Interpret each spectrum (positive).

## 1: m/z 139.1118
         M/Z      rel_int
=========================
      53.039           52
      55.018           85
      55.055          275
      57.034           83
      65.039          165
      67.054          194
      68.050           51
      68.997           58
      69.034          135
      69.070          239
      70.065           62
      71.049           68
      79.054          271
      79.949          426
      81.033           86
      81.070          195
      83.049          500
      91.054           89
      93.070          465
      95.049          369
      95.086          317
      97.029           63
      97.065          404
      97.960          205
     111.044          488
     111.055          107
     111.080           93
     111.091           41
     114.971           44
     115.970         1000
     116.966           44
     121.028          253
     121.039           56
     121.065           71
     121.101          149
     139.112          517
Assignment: Ion formula C9H15O+; adduct and structure open. Confidence 1.00. Retention time: 0.2 min.
Assigned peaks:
  m/z 139.112 C9H15O+ (precursor)
  m/z 121.101 C9H13+ loss of H2O
  m/z 111.080 C7H11O+ loss of C2H4
  m/z 97.065 C6H9O+ loss of C3H6
  m/z 95.086 C7H11+ loss of C2H4O
  m/z 95.049 C6H7O+ loss of C3H8
  m/z 93.070 C7H9+ loss of C2H6O
  m/z 91.054 C7H7+ loss of C2H8O
  m/z 83.049 C5H7O+ loss of C4H8
  m/z 81.070 C6H9+ loss of C3H6O
  m/z 81.033 C5H5O+ loss of C4H10
  m/z 79.054 C6H7+ loss of C3H8O
  m/z 71.049 C4H7O+ loss of C5H8
  m/z 69.070 C5H9+ loss of C4H6O
  m/z 69.034 C4H5O+ loss of C5H10
  m/z 67.054 C5H7+ loss of C4H8O
  m/z 65.039 C5H5+ loss of C4H10O
  m/z 57.034 C3H5O+ loss of C6H10
  m/z 55.055 C4H7+ loss of C5H8O
  m/z 55.018 C3H3O+ loss of C6H12
  m/z 53.039 C4H5+ loss of C5H10O

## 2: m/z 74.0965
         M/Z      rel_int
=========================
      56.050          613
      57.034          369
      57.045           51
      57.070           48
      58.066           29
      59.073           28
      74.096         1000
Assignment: Ion formula probably C4H12N+. Retention time: 0.2 min.

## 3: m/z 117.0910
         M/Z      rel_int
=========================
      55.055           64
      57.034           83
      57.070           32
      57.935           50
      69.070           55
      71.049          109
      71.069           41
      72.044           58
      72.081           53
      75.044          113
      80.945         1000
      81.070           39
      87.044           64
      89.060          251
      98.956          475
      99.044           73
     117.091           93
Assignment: C6H13O2+; most likely C6H12O2 as [M+H]+. No structure assigned. Retention time: 0.2 min.

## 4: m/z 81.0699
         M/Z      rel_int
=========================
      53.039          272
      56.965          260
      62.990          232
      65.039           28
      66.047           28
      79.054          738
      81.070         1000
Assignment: Ion formula C6H9+; adduct and structure open. Retention time: 0.2 min.

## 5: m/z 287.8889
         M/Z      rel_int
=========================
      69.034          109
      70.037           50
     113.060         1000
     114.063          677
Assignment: Reads as inorganic or metal-containing ion. This scan alone may not settle the call. Confidence 0.78. Retention time: 0.2 min.

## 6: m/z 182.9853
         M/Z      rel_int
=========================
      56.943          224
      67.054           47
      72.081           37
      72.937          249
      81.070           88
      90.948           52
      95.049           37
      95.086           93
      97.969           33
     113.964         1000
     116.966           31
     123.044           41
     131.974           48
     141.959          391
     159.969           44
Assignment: Reads as inorganic or metal-containing ion. Confidence 0.80. Retention time: 0.2 min.

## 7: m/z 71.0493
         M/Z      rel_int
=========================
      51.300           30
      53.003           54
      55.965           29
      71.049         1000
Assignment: Ion formula probably C4H7O+. This scan alone may not settle the call. Retention time: 0.3 min.

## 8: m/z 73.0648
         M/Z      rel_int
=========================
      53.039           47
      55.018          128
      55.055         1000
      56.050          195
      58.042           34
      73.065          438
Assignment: C4H9O+; most likely C4H8O as [M+H]+. No structure assigned. Confidence 0.91. Retention time: 0.2 min.
Chance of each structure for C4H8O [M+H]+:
  Tetrahydrofuran, C1CCOC1 (0.34)
  Butanone, CCC(C)=O (0.08)
  2-methylpropanal, CC(C)C=O (0.06)
  Cyclobutanol, OC1CCC1 (0.03)
  other (0.49)
Assigned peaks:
  m/z 73.065 C4H9O+ (precursor)
  m/z 55.055 C4H7+ loss of H2O

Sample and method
Organism or sample type: Mus musculus
Mass spectrometer: Q Exactive
Study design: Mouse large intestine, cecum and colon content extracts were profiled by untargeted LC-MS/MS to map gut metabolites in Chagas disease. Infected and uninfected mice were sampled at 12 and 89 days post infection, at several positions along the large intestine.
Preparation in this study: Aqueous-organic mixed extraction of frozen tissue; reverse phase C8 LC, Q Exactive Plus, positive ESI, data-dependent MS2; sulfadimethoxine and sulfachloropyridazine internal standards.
This injection: setting: 5 cm from anus; health: Chagas disease; material: large intestine tissue; treatment: Trypanosoma cruzi infection; time: 89 days post infection; method: reverse phase C8, positive ESI, Q Exactive Plus, ddMS2
Study: Mice GIMap Large-Intestine Positive
